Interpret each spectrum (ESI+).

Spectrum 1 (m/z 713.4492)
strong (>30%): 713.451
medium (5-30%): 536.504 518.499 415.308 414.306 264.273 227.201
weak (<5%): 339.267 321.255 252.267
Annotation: Ion formula probably C36H66NaO12+. This ion alone may not settle the call. Elutes at 9.5 min.

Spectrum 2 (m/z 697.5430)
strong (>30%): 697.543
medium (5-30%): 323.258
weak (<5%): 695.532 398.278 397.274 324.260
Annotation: C42H74NaO6+; most likely C42H74O6 as [M+Na]+. No structure assigned. Elutes at 9.6 min.
Candidates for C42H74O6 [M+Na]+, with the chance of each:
  CCCCCCC(O)CCCCCCCCCCC(=O)OC1CCC2(C)C(CCC3C2CC(O)C2(C)C(C(C)CCC(=O)O)CCC32)C1 (in silico), p=14%
  CCCCCCC(O)CCCCCCCCCCC(=O)OC1CCC2(C)C(C1)CC(O)C1C2CCC2(C)C(C(C)CCC(=O)O)CCC12 (in silico), p=4%
  not listed, p=82%

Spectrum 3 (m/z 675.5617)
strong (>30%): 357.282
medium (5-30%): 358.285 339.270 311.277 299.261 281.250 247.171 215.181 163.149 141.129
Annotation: Ion formula probably C42H75O6+. A better scan would help confirm this. Elutes at 9.6 min.

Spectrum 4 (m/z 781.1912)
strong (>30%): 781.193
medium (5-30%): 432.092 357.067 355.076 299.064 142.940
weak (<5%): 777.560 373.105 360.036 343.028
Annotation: Reads as siloxane background ion. A better scan would help confirm this. Elutes at 9.8 min.

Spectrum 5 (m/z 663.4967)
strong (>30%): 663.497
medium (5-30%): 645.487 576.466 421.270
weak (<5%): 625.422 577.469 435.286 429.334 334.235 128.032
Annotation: Fragments: 576.466 C35H62NO5+, 435.286 C22H40N2NaO5+, 421.270 C21H38N2NaO5+, 128.032 C3H7NNaO3+. [M+Na]+ of C36H68N2O7; a weak lead is Topostin D (D640), CCCCCCCCCCCCCC(CC(=O)NCC(=O)NC(CO)C(=O)O)OC(=O)CCCCCCCCCCCC(C)C or something close to it. Likely class: Carboxylic acids and derivatives. Elutes at 9.8 min.
Candidates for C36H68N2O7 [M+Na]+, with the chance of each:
  CC(C)CCCCCCCCCCCC(=O)OC(CCCCCCCCCCC(C)C)CC(=O)NCC(=O)NC(CO)C(=O)O, p=30%
  Topostin D (D640), CCCCCCCCCCCCCC(CC(=O)NCC(=O)NC(CO)C(=O)O)OC(=O)CCCCCCCCCCCC(C)C, p=11%
  NAGlySer 15:0/16:0, CCCCCCCCCCCCCCC(=O)OC(CCCCCCCC)CCCCCCC(=O)NCC(=O)NC(CO)C(=O)O, p=4%
  CC(C)CCCCCCCCCCCC(CC(=O)NCC(=O)NC(CO)C(=O)O)OC(=O)CCCCCCCCCCC(C)C (in silico), p=3%
  not listed, p=52%

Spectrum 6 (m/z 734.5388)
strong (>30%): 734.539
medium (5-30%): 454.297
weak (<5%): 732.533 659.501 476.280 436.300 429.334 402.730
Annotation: C44H73NNaO6+; most likely C44H73NO6 as [M+Na]+. No structure assigned. Likely class: Steroids and steroid derivatives. A better scan would help confirm this. Elutes at 9.8 min.
Candidates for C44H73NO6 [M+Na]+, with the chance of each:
  CCCCCC=CCC=CCCCCCCCC(=O)OC1CCC2(C)C(CCC3C2CC(O)C2(C)C(C(C)CCC(=O)NCC(=O)O)CCC32)C1, p=39%
  CCCCCC=CCC=CCCCCCCCC(=O)OC1CCC2(C)C(C1)CC(O)C1C2CCC2(C)C(C(C)CCC(=O)NCC(=O)O)CCC12 (in silico), p=5%
  not listed, p=56%

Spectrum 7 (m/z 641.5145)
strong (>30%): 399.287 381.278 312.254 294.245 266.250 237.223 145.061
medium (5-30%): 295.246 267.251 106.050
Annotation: C36H69N2O7+; most likely C36H68N2O7 as [M+H]+. No structure assigned. Likely class: Carboxylic acids and derivatives. A better scan would help confirm this. Elutes at 9.8 min.
Candidates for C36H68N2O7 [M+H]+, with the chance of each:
  Topostin D (D640), CCCCCCCCCCCCCC(CC(=O)NCC(=O)NC(CO)C(=O)O)OC(=O)CCCCCCCCCCCC(C)C, p=17%
  CC(C)CCCCCCCCCCCC(=O)OC(CCCCCCCCCCC(C)C)CC(=O)NCC(=O)NC(CO)C(=O)O, p=16%
  NAGlySer 15:0/16:0, CCCCCCCCCCCCCCC(=O)OC(CCCCCCCC)CCCCCCC(=O)NCC(=O)NC(CO)C(=O)O, p=10%
  not listed, p=57%

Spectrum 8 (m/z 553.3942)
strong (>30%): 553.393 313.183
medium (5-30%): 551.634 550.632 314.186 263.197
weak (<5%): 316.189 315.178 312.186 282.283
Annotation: Ion formula probably C30H58NaO5S+. A better scan would help confirm this. Elutes at 9.8 min.
Candidates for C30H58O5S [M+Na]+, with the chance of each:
  Didodecyl 3,3'-sulphinylbispropionate, CCCCCCCCCCCCOC(=O)CC[S+]([O-])CCC(=O)OCCCCCCCCCCCC, p=24%
  not listed, p=76%

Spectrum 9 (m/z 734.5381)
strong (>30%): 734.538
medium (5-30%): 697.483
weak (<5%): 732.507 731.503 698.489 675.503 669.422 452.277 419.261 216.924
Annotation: Ion formula probably C44H73NNaO6+. A better scan would help confirm this. Elutes at 9.9 min.

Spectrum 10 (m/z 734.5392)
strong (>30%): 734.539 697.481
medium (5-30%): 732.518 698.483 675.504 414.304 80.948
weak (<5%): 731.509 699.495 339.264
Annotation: Ion formula probably C44H73NNaO6+. A better scan would help confirm this. Elutes at 10.0 min.

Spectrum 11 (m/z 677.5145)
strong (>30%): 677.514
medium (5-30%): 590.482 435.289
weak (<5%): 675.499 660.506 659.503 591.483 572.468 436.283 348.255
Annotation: C37H70N2NaO7+; most likely C37H70N2O7 as [M+Na]+. No structure assigned. A better scan would help confirm this. Elutes at 10.0 min.
Candidates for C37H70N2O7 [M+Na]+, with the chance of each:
  CC(C)CCCCCCCCCCCC(=O)OC(CCCCCCCCCCCC(C)C)CC(=O)NCC(=O)NC(CO)C(=O)O, p=39%
  NAGlySer 15:0/17:0, CCCCCCCCCCCCCCC(=O)OC(CCCCCCCC)CCCCCCCC(=O)NCC(=O)NC(CO)C(=O)O, p=6%
  CCCC(C)CCCCCCCCCC(CC(=O)NCC(=O)NC(CO)C(=O)O)OC(=O)CCCCCCCCCCCC(C)C, p=4%
  not listed, p=51%

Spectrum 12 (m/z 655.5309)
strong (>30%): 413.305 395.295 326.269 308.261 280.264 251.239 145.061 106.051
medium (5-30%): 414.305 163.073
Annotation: C37H71N2O7+; most likely C37H70N2O7 as [M+H]+. No structure assigned. A better scan would help confirm this. Elutes at 10.0 min.
Candidates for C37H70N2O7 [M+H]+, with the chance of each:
  CC(C)CCCCCCCCCCCC(=O)OC(CCCCCCCCCCCC(C)C)CC(=O)NCC(=O)NC(CO)C(=O)O, p=30%
  not listed, p=70%

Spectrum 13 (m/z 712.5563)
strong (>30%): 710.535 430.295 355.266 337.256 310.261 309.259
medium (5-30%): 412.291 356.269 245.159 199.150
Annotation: C44H74NO6+; most likely C44H73NO6 as [M+H]+. No structure assigned. A better scan would help confirm this. Elutes at 10.0 min.
Candidates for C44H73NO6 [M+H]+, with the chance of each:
  CCCCCCCCC=CCCCCCCCC(=O)OC1CCC2(C)C(CCC3C2CC(=O)C2(C)C(C(C)CCC(=O)NCC(=O)O)CCC32)C1 (in silico), p=13%
  not listed, p=87%

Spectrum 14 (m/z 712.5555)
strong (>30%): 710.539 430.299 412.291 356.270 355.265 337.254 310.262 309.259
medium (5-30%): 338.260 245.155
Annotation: Main product ions: 355.265 C24H35O2+, 337.254 C24H33O+, 309.259 C23H33+, 245.155 C16H21O2+. C44H74NO6+; most likely C44H73NO6 as [M+H]+. No structure assigned. Elutes at 10.0 min.

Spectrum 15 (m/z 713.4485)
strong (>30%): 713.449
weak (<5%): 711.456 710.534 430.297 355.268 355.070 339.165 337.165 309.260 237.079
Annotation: Ion formula probably C36H66NaO12+. This ion alone may not settle the call. Elutes at 10.0 min.

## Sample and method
Organism or sample type: Homo sapiens
Mass spectrometer: maXis
Preparation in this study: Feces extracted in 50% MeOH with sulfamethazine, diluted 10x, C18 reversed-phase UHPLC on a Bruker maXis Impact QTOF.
Method: C18 RP-UHPLC, Bruker maXis Impact
Extract: 50% methanol
Treatment: with buffer
Clinical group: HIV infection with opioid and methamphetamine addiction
Material: feces
Project: SEED - HNRC MIBI HIV fecal samples 04042019
Repository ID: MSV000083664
